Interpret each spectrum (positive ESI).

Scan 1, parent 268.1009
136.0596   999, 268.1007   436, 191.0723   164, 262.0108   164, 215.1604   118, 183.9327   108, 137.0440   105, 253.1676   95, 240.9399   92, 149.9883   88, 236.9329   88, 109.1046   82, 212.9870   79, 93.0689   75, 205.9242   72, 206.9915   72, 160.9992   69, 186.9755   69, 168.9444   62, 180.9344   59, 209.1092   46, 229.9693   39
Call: Ion formula probably C10H14N5O4+. This ion alone may not settle the call. Eluted at 100 s.

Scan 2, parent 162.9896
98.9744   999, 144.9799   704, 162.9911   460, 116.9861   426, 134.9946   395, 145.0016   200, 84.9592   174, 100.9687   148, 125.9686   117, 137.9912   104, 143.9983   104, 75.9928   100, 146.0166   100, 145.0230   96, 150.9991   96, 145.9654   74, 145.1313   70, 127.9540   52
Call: Reads as inorganic or metal-containing ion. Eluted at 119 s.

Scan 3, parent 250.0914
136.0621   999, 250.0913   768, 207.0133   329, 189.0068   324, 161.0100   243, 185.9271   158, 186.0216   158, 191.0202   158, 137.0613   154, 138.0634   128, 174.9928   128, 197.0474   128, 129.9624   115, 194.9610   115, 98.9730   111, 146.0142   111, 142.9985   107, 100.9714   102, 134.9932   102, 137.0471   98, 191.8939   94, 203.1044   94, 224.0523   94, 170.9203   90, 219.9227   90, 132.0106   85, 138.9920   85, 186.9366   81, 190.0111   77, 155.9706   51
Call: Ion formula probably C10H12N5O3+. This scan alone may not settle the call. Eluted at 127 s.

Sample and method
Sample origin: Mus musculus
MS platform: maXis
Project: CalTech murine model autism study
MassIVE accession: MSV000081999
